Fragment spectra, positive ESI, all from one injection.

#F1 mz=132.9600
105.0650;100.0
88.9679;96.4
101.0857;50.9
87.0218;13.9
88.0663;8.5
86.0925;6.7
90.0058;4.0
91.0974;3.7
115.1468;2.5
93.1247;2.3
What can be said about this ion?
Reads as inorganic or metal-containing ion. This scan alone may not settle the call. Retention 10.7 min.

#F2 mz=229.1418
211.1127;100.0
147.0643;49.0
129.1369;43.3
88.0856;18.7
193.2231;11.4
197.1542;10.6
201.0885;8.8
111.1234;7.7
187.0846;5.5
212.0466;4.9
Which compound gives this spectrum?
Best ion formula, uncertain: C12H21O4+. This scan alone may not settle the call. Some main peaks are unassigned, so the spectrum may be mixed. Retention 10.7 min.

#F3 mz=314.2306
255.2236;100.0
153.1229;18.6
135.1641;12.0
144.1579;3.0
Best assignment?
Best ion formula, uncertain: C17H32NO4+. This scan alone may not settle the call. Some main peaks are unassigned, so the spectrum may be mixed. Retention 10.7 min.

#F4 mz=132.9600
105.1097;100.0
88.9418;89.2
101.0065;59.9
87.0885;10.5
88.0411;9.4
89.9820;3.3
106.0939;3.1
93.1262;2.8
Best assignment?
Reads as inorganic or metal-containing ion. This scan alone may not settle the call. Retention 10.7 min.

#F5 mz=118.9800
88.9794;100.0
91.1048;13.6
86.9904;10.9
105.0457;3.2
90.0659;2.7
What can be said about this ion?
Reads as inorganic or metal-containing ion. This scan alone may not settle the call. Retention 10.7 min.

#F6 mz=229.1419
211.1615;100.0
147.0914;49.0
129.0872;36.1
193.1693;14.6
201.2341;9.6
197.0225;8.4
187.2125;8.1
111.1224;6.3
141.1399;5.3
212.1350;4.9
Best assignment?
Best ion formula, uncertain: C12H21O4+. This scan alone may not settle the call. Some main peaks are unassigned, so the spectrum may be mixed. Retention 10.7 min.

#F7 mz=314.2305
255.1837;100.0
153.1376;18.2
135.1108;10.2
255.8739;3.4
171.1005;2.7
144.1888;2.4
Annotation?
Best ion formula, uncertain: C17H32NO4+. This scan alone may not settle the call. Retention 10.7 min.

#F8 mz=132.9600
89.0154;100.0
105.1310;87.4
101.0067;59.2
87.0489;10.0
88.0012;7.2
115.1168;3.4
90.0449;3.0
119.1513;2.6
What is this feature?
Reads as inorganic or metal-containing ion. This scan alone may not settle the call. Retention 10.7 min.

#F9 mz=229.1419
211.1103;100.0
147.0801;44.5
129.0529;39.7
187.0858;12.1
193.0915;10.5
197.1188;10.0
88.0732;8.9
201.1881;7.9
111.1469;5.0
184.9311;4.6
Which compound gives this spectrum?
Best ion formula, uncertain: C12H21O4+. This scan alone may not settle the call. Some main peaks are unassigned, so the spectrum may be mixed. Retention 10.7 min.

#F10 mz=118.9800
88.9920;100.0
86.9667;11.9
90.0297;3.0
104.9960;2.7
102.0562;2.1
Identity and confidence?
Reads as inorganic or metal-containing ion. This scan alone may not settle the call. Retention 10.7 min.

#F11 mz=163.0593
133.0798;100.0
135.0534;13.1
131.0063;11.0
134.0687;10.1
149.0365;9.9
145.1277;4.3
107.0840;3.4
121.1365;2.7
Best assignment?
Best ion formula, uncertain: C6H11O5+. This scan alone may not settle the call. Some main peaks are unassigned, so the spectrum may be mixed. Retention 10.7 min.

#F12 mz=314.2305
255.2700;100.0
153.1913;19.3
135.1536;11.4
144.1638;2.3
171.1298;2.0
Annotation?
Best ion formula, uncertain: C17H32NO4+. This scan alone may not settle the call. Some main peaks are unassigned, so the spectrum may be mixed. Retention 10.7 min.

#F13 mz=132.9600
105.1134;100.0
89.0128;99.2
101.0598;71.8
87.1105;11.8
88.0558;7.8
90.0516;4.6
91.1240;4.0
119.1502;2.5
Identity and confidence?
Reads as inorganic or metal-containing ion. This scan alone may not settle the call. Retention 10.7 min.

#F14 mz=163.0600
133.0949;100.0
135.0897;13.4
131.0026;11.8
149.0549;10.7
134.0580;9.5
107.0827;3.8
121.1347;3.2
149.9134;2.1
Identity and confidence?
Best ion formula, uncertain: C6H11O5+. This scan alone may not settle the call. Some main peaks are unassigned, so the spectrum may be mixed. Retention 10.7 min.

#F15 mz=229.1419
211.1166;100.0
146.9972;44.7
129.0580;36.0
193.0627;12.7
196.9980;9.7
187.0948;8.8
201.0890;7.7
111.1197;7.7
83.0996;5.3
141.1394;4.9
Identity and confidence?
Best ion formula, uncertain: C12H21O4+. This scan alone may not settle the call. Some main peaks are unassigned, so the spectrum may be mixed. Retention 10.7 min.

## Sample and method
Species: Homo sapiens
Instrument: LTQ Orbitrap Velos (Thermo Scientific)
Study design: Untargeted metabolomics of maternal plasma to study metabolic changes across the three trimesters of pregnancy. Runs are individual plasma samples and pooled QC injections acquired in two batches in positive mode.
Sample: material: maternal plasma
Study: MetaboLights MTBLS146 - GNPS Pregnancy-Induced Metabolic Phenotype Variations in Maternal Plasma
Keywords: Homo sapiens
Repository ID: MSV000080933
